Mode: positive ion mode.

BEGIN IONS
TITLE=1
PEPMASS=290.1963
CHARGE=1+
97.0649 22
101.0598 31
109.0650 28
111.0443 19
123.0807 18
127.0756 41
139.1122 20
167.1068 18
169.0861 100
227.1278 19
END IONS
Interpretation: Ion formula probably C14H28NO5+. (p = 0.55). Retention time: 139 s.

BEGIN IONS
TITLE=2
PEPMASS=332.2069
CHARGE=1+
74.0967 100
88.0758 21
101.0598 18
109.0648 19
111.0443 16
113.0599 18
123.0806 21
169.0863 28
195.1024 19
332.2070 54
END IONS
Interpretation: Ion formula probably C16H30NO6+. A better scan would help confirm this. (p = 0.79). Retention time: 140 s.

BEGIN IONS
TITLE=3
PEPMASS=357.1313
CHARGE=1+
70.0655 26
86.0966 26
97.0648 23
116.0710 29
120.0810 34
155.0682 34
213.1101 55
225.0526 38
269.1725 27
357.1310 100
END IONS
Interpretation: By mass alone: 120.0810 C8H10N+, 116.0710 C5H10NO2+, 97.0648 C6H9O+, 86.0966 C5H12N+, 70.0655 C4H8N+. No formula scored well. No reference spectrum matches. Retention time: 142 s.

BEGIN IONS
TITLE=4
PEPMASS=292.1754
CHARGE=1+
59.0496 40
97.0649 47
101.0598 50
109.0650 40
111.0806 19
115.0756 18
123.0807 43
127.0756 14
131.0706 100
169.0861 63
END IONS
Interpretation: Likely formula C13H22O6 ([M+NH4]+, ion C13H26NO6+). (p = 0.80). Retention time: 152 s.

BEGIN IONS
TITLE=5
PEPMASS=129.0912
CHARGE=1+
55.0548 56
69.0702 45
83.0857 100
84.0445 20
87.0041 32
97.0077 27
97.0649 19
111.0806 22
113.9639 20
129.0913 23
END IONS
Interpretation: Losses from the precursor: H2O to 111.0806, CH4O to 97.0649, CH2O2 to 83.0857, C2H4O2 to 69.0702. By mass alone: 111.0806 C7H11O+, 84.0445 C4H6NO+, 83.0857 C6H11+, 69.0702 C5H9+, 55.0548 C4H7+. No formula scored well. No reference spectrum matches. Retention time: 138 s.

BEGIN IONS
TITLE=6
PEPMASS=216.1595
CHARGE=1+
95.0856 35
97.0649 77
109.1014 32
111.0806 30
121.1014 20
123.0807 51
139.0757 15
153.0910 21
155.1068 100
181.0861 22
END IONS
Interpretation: Likely formula C11H18O3 ([M+NH4]+, ion C11H22NO3+). (p = 0.86). Retention time: 143 s.

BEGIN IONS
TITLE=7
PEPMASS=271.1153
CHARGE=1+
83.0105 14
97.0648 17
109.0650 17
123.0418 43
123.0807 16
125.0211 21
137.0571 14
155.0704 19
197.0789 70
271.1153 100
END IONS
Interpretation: Likely formula C11H20O6 ([M+Na]+, ion C11H20NaO6+). (p = 0.83). Retention time: 149 s.

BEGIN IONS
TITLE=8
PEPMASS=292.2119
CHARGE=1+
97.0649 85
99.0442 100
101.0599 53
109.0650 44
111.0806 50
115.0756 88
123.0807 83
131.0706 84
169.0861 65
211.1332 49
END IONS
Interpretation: By mass alone: 131.0706 C6H11O3+, 115.0756 C6H11O2+, 101.0599 C5H9O2+. Formula candidates: C14H30NO5+ (91% of fragment height). Top candidate: [M+NH4]+ of C14H26O5. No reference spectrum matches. Retention time: 137 s.

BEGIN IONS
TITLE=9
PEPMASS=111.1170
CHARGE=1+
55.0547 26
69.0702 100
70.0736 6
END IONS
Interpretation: Losses from the precursor: C3H6 to 69.0702, C4H8 to 55.0547. Likely formula C8H16O ([M+H-H2O]+, ion C8H15+). A better scan would help confirm this. (p = 0.85). Retention time: 134 s.
Ranked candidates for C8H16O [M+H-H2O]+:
- 1-Octen-3-ol, C=CC(O)CCCCC: 0.22
- not listed: 0.78

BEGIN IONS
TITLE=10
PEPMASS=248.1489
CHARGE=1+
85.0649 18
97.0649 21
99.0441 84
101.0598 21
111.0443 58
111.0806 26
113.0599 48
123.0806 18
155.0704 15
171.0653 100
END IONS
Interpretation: Likely formula C11H18O5 ([M+NH4]+, ion C11H22NO5+). A better scan would help confirm this. (p = 0.82). Retention time: 150 s.

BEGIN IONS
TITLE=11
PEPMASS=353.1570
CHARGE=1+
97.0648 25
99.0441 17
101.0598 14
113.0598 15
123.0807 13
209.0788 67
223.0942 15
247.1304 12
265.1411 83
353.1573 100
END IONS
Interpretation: Ion formula probably C16H26NaO7+. (p = 0.56). Retention time: 153 s.

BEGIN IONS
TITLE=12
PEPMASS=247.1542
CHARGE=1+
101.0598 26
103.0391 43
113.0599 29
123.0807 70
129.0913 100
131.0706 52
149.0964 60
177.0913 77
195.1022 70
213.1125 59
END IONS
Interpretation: Likely formula C12H22O5 ([M+H]+, ion C12H23O5+). (p = 0.77). Retention time: 138 s.
Ranked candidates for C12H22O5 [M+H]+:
- CC1CCCC2(O1)OC(CCO)CC(O)C2O: 0.10
- not listed: 0.90

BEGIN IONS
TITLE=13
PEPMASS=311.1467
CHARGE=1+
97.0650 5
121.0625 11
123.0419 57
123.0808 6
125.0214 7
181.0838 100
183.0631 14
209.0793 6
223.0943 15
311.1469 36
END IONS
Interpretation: Ion formula probably C14H24NaO6+. (p = 0.53). Retention time: 151 s.

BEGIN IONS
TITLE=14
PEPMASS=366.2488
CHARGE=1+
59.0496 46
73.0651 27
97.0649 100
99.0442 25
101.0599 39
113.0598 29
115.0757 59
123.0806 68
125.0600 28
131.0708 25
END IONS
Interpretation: Likely formula C17H32O7 ([M+NH4]+, ion C17H36NO7+). (p = 0.90). Retention time: 151 s.

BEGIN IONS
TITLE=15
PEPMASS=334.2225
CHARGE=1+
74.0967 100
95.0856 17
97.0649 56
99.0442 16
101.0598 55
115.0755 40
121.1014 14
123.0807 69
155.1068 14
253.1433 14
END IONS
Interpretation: Ion formula probably C16H32NO6+. (p = 0.80). Retention time: 152 s.

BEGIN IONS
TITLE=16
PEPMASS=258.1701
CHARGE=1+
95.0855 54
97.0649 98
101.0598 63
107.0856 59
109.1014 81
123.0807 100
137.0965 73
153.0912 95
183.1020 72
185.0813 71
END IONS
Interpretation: Likely formula C13H20O4 ([M+NH4]+, ion C13H24NO4+). (p = 0.82). Retention time: 137 s.

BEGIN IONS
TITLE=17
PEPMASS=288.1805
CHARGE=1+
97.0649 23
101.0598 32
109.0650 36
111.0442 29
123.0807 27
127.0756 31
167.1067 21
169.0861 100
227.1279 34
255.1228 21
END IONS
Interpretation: Likely formula C14H22O5 ([M+NH4]+, ion C14H26NO5+). (p = 0.81). Retention time: 149 s.

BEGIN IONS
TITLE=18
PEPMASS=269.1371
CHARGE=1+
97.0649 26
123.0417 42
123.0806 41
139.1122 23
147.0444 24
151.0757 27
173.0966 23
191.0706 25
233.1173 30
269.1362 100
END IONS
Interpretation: By mass alone: 139.1122 C9H15O+, 97.0649 C6H9O+. No formula scored well. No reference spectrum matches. Retention time: 153 s.

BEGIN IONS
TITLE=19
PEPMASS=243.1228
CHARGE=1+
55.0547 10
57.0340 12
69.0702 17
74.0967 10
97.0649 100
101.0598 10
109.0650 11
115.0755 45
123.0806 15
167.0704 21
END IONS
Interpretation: Losses from the precursor: C6H10O4 to 97.0649. Likely formula C12H18O5 ([M+H]+, ion C12H19O5+). (p = 0.80). Retention time: 148 s.

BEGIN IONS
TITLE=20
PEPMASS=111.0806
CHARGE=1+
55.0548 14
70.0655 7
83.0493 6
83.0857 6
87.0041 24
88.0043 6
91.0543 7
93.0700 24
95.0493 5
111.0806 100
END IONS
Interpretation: Losses from the precursor: H2O to 93.0700, CO to 83.0857, C2H4 to 83.0493. By mass alone: 93.0700 C7H9+, 83.0857 C6H11+, 83.0493 C5H7O+, 70.0655 C4H8N+, 55.0548 C4H7+. No formula scored well. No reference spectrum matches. Retention time: 152 s.

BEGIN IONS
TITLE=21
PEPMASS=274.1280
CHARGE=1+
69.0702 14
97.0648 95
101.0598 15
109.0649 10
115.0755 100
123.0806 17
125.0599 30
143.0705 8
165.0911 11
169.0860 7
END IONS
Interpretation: Likely formula C12H16O6 ([M+NH4]+, ion C12H20NO6+). A better scan would help confirm this. (p = 0.76). Retention time: 147 s.

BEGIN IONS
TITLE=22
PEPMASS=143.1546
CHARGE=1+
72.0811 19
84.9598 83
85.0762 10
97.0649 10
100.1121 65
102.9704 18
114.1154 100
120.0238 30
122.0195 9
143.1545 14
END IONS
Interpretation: Likely formula C8H18N2 ([M+H]+, ion C8H19N2+). (p = 0.73). Retention time: 145 s.

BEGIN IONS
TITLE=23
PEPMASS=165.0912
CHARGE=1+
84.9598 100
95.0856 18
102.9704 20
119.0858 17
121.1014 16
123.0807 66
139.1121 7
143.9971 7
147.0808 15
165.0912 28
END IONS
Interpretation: Losses from the precursor: H2O to 147.0808, CH2O2 to 119.0858. The ion is C10H13O2+. (p = 0.96). Retention time: 151 s.

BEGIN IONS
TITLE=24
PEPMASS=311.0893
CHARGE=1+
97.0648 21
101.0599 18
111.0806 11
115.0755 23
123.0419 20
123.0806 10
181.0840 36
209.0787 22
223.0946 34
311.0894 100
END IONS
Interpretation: By mass alone: 115.0755 C6H11O2+, 111.0806 C7H11O+, 101.0599 C5H9O2+, 97.0648 C6H9O+. No formula scored well. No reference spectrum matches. Retention time: 145 s.

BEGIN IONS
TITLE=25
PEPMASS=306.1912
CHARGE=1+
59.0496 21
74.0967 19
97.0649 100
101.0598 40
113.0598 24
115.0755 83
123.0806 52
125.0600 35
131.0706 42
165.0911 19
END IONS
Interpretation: Ion formula probably C14H28NO6+. A better scan would help confirm this. (p = 0.82). Retention time: 147 s.

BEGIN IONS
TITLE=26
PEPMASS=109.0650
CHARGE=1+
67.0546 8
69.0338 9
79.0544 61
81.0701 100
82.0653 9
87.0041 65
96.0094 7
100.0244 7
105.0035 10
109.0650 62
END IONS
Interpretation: Losses from the precursor: CO to 81.0701, CH2O to 79.0544. The ion is C7H9O+. A better scan would help confirm this. (p = 0.98). Retention time: 140 s.
Ranked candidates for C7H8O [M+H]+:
- Benzyl alcohol, OCc1ccccc1: 0.06
- 2-propenylfuran, CC=Cc1ccco1: 0.04
- not listed: 0.90

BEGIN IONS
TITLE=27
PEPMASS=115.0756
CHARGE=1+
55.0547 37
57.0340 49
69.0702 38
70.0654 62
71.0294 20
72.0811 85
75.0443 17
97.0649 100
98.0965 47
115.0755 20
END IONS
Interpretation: Losses from the precursor: H2O to 97.0649, CH2O2 to 69.0702, C2H4O2 to 55.0547. By mass alone: 97.0649 C6H9O+, 70.0654 C4H8N+, 69.0702 C5H9+, 57.0340 C3H5O+, 55.0547 C4H7+. No formula scored well. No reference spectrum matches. Retention time: 135 s.

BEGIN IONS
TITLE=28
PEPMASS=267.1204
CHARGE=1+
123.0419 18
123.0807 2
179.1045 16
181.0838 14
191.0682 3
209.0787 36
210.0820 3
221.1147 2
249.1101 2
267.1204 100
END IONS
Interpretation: Likely formula C12H20O5 ([M+Na]+, ion C12H20NaO5+). (p = 0.76). Retention time: 139 s.

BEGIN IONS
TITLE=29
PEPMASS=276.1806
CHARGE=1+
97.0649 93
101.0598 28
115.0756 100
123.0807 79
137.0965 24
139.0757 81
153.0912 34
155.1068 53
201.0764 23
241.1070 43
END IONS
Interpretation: Likely formula C13H22O5 ([M+NH4]+, ion C13H26NO5+). (p = 0.87). Retention time: 145 s.

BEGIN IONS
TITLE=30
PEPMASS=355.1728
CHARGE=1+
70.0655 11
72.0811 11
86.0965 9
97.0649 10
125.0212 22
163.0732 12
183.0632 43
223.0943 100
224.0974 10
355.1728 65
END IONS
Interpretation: By mass alone: 97.0649 C6H9O+, 86.0965 C5H12N+, 72.0811 C4H10N+, 70.0655 C4H8N+. No formula scored well. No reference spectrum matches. Retention time: 136 s.

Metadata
Source: Mus musculus
Acquired on: Q Exactive
Run details: material: feces; treatment: mono-colonized with Lactobacillus plantarum
Data set: Mono-Colonized GF Reporter Mice
Keywords: Germ-free, Mouse
